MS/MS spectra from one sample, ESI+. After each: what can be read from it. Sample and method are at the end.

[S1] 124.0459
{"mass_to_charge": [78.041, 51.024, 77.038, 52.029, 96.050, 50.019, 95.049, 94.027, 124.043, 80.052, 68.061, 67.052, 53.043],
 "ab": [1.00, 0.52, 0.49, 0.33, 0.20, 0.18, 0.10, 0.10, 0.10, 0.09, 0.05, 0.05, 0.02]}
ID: Precursor loses CH2O2 to 78.041. No confident formula. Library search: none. It comes off at 5.6 min.

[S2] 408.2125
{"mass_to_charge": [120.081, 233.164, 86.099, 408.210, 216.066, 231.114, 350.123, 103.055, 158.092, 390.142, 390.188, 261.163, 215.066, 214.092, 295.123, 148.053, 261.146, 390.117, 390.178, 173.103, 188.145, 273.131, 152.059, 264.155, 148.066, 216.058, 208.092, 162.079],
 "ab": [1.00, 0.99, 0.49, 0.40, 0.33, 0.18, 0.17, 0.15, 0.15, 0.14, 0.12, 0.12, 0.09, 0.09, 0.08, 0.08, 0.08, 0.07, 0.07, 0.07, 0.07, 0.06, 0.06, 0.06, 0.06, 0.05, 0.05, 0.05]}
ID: Ion C20H30N3O6+, likely [M+H]+ of C20H29N3O6; structure open. Estimated probability 0.78. It comes off at 5.5 min.
Annotated peaks: 103.055 C8H7+; 120.081 C8H10N+; 158.092 C6H12N3O2+; 208.092 C6H14N3O5+; 215.066 C8H11N2O5+; 216.066 C12H10NO3+; 231.114 C13H15N2O2+; 233.164 C14H21N2O+; 261.146 C11H21N2O5+; 264.155 C10H22N3O5+; 408.210 C20H30N3O6+ precursor
Ranked candidates for C20H29N3O6 [M+H]+: Phe-Leu-Glu, CC(C)CC(NC(=O)C(N)Cc1ccccc1)C(=O)NC(CCC(=O)O)C(=O)O: 14%; Leu-Phe-Glu, CC(C)CC(N)C(=O)NC(Cc1ccccc1)C(=O)NC(CCC(=O)O)C(=O)O: 10%; Phe-Ile-Glu, CCC(C)C(NC(=O)C(N)Cc1ccccc1)C(=O)NC(CCC(=O)O)C(=O)O: 5%; Ile-Phe-Glu, CCC(C)C(N)C(=O)NC(Cc1ccccc1)C(=O)NC(CCC(=O)O)C(=O)O: 4%; not listed: 67%

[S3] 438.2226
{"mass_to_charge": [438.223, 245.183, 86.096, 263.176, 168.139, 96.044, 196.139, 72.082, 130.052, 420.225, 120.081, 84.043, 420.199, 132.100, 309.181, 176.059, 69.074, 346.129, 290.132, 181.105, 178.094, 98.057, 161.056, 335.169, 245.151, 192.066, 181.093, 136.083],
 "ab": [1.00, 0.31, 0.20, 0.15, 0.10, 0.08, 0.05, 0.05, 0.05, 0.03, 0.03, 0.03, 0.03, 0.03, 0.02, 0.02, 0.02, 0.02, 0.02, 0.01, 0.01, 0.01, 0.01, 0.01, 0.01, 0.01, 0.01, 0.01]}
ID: Small ions: 168.139 C10H18NO+, 120.081 C8H10N+, 86.096 C5H12N+. Commonly read as 86.096 (leucine or isoleucine immonium), though other structures fit. No confident formula. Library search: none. It comes off at 5.4 min.

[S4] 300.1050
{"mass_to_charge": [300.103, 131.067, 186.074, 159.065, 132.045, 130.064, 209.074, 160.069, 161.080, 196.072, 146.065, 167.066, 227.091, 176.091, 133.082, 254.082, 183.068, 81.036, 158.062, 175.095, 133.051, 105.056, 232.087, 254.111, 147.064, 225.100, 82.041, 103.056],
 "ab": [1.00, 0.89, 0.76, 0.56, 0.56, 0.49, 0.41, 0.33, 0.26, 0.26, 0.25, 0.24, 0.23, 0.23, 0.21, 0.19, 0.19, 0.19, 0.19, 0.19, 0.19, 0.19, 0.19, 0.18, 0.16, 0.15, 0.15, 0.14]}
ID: Tentative composition C16H15N2O4+. What was isolated is the M+1 isotope of that ion. It comes off at 5.6 min.

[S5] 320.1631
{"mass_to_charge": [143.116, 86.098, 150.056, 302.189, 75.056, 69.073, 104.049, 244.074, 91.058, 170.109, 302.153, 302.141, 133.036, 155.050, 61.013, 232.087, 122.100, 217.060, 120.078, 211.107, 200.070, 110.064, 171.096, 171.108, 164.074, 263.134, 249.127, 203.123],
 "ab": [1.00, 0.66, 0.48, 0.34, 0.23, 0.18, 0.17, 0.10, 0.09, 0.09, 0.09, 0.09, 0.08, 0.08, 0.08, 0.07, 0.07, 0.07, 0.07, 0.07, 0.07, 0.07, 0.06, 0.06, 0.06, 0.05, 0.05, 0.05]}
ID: Ion C13H26N3O4S+, likely [M+H]+ of C13H25N3O4S; structure open. It comes off at 5.5 min.

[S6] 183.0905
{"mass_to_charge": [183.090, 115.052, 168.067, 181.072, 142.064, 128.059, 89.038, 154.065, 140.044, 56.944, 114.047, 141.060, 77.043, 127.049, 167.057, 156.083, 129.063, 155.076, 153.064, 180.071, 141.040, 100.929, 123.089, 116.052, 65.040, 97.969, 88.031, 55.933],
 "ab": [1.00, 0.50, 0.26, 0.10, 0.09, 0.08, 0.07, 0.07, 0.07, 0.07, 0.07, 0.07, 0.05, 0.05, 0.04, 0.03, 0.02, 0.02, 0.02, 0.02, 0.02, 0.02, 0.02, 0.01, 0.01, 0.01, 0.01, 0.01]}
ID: Ion C12H11N2+, likely [M+H]+ of C12H10N2; structure open. It comes off at 5.5 min.

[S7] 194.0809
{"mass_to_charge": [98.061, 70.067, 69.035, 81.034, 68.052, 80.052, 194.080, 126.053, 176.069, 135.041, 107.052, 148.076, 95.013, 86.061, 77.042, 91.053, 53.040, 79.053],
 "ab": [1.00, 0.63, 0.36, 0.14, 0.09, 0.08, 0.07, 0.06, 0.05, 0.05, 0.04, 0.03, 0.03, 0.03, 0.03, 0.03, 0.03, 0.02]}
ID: Likely 1-[2-(furan-2-yl)-2-oxoethyl]pyrrolidin-2-one, O=C(CN1CCCC1=O)c1ccco1 (C10H11NO3, [M+H]+). Estimated probability 0.71. It comes off at 5.5 min.
Annotated peaks: 81.034 C5H5O+; 98.061 C5H8NO+ (*CN1CCCC1=O); 194.080 C10H12NO3+ precursor
Ranked candidates for C10H11NO3 [M+H]+: 1-[2-(furan-2-yl)-2-oxoethyl]pyrrolidin-2-one, O=C(CN1CCCC1=O)c1ccco1: 71%; 5-[(2-oxopyrrolidin-1-yl)methyl]furan-2-carbaldehyde, O=Cc1ccc(CN2CCCC2=O)o1: 6%; not listed: 23%

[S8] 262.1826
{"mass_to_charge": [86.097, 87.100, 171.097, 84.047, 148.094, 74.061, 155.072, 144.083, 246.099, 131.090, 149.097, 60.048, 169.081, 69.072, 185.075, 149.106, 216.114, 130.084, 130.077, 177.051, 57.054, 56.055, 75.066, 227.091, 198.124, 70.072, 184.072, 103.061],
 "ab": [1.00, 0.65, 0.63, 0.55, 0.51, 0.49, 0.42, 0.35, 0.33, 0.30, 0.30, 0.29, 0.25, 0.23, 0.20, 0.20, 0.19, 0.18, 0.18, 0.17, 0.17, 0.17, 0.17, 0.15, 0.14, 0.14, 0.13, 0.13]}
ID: Small ions: 149.097 C10H13O+, 86.097 C5H12N+, 74.061 C3H8NO+. No confident formula. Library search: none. It comes off at 5.6 min.

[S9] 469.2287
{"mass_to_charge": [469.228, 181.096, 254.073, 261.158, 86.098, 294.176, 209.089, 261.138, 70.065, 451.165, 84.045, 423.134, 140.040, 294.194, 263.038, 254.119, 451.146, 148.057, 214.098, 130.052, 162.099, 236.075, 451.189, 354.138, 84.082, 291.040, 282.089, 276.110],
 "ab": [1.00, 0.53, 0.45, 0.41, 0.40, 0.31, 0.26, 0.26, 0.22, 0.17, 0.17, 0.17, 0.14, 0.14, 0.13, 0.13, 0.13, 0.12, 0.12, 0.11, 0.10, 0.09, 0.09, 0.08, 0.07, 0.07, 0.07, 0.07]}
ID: Small ions: 84.082 C5H10N+, 84.045 C4H6NO+, 70.065 C4H8N+. Commonly read as 84.045 (glutamate or glutamine fragment), 70.065 (proline immonium), though other structures fit. No confident formula. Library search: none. It comes off at 5.4 min.

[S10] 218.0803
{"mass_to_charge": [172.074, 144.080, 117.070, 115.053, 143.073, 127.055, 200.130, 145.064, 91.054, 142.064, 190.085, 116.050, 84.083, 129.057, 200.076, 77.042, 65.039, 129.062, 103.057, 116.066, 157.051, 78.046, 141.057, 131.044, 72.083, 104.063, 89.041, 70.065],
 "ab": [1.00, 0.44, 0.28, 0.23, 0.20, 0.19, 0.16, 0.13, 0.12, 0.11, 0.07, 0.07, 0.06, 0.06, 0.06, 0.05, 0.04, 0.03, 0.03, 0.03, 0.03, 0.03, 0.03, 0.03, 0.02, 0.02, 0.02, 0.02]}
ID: Ion formula C12H12NO3+; adduct and structure open. Estimated probability 1.00. It comes off at 5.6 min.
Annotated peaks: 91.054 C7H7+; 115.053 C9H7+; 116.050 C8H6N+; 117.070 C9H9+; 127.055 C10H7+; 142.064 C10H8N+; 144.080 C10H10N+; 145.064 C10H9O+; 190.085 C11H12NO2+

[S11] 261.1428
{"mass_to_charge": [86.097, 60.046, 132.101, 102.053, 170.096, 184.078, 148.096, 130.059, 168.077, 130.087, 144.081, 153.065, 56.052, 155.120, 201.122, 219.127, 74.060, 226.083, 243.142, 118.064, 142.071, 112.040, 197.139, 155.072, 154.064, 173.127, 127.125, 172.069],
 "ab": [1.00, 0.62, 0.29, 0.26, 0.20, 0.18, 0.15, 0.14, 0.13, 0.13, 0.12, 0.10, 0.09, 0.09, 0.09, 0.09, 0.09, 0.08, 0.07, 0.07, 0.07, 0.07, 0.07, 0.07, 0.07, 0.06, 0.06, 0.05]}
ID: Tentative composition C11H21N2O5+. Class: Carboxylic acids and derivatives. Estimated probability 0.64. It comes off at 5.6 min.
Annotated peaks: 74.060 C3H8NO+; 86.097 C5H12N+; 112.040 C5H6NO2+; 118.064 C8H8N+; 130.087 C6H12NO2+; 132.101 C6H14NO2+; 144.081 C10H10N+; 148.096 C6H14NO3+; 201.122 C9H17N2O3+

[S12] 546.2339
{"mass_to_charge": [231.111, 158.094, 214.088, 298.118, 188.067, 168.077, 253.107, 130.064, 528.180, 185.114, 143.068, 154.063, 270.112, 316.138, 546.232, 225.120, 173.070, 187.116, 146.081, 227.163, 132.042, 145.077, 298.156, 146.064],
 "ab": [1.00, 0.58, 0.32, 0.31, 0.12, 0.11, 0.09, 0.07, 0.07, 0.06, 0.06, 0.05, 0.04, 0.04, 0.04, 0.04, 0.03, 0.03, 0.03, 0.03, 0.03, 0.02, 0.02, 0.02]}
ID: Ion C29H32N5O6+, likely [M+H]+ of C29H31N5O6; structure open. Estimated probability 0.89. It comes off at 5.5 min.
Annotated peaks: 168.077 C7H10N3O2+; 188.067 C6H10N3O4+; 214.088 C13H12NO2+; 270.112 C16H16NO3+; 298.118 C16H16N3O3+; 546.232 C29H32N5O6+ precursor

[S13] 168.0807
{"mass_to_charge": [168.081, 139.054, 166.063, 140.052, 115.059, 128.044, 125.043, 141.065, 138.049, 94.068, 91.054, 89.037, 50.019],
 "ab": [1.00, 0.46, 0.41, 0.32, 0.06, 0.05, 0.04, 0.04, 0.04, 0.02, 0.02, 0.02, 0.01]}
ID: Ion formula C12H10N+; adduct and structure open. May be an in-source fragment. It comes off at 5.5 min.

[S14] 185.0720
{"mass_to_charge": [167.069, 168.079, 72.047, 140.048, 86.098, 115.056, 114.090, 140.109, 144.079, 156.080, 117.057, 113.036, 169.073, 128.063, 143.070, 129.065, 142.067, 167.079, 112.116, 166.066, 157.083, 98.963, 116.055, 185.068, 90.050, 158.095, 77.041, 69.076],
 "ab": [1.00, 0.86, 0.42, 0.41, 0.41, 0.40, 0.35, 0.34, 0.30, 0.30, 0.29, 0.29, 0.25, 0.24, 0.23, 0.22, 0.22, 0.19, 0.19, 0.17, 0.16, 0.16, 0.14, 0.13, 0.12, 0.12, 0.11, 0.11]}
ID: Precursor loses HNCO to 142.067. No confident formula. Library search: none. It comes off at 5.6 min.

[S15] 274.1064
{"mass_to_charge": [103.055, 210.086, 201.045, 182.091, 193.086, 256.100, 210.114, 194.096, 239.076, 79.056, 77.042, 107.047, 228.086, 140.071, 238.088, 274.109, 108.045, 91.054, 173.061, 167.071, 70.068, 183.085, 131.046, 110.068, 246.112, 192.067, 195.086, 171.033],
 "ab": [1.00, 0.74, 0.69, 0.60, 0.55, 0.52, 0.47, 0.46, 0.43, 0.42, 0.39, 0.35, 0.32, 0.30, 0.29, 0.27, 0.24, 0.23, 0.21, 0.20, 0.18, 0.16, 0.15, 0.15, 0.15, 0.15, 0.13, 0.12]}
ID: Ion C15H16NO4+, likely [M+H]+ of C15H15NO4; structure open. It comes off at 5.6 min.

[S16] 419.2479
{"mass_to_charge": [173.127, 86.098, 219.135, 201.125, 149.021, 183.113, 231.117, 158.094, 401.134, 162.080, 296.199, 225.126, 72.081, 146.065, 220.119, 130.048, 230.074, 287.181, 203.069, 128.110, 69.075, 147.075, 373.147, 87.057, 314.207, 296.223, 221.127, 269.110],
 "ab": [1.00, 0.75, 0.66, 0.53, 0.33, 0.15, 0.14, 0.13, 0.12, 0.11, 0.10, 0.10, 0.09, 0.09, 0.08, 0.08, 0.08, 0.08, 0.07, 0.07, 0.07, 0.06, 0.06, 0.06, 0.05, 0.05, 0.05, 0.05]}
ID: Small ions: 86.098 C5H12N+, 72.081 C4H10N+. Commonly read as 86.098 (leucine or isoleucine immonium), though other structures fit. No confident formula. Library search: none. It comes off at 5.5 min.

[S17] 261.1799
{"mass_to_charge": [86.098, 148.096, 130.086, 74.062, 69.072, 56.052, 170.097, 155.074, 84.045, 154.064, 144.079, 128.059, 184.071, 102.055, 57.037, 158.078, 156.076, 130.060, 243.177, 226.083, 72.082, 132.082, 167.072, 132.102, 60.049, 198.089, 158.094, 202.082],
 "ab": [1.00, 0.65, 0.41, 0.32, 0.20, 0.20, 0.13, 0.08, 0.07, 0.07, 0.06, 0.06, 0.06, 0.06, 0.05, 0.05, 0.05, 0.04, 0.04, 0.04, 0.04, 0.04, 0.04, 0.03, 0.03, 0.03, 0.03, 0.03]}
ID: Small ions: 102.055 C4H8NO2+, 84.045 C4H6NO+. No confident formula. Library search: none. It comes off at 5.5 min.

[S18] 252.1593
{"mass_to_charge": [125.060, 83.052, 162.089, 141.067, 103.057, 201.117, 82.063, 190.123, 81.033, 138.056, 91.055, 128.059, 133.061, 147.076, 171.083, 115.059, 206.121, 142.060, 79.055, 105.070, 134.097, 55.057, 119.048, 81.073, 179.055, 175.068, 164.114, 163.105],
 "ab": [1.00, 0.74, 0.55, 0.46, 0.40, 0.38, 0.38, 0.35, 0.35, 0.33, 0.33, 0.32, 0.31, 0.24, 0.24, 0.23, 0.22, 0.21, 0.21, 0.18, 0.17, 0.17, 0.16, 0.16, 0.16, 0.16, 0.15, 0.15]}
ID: Ion C14H22NO3+, likely [M+H]+ of C14H21NO3; structure open. Much of the strong signal is not assigned to this ion. It comes off at 5.5 min.

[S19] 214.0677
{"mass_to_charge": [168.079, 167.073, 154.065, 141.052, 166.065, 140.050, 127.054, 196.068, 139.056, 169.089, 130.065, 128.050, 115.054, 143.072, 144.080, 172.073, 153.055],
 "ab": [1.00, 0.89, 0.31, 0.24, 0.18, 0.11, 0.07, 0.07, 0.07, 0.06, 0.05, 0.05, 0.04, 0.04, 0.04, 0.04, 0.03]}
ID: Tentative composition C12H9N2O2+. What was isolated is the M+1 isotope of that ion. It comes off at 5.6 min.

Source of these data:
Source given for the study: vinegar
Instrument: Agilent 5977B,  TripleTOF5600
Material: commercial vinegar
Title: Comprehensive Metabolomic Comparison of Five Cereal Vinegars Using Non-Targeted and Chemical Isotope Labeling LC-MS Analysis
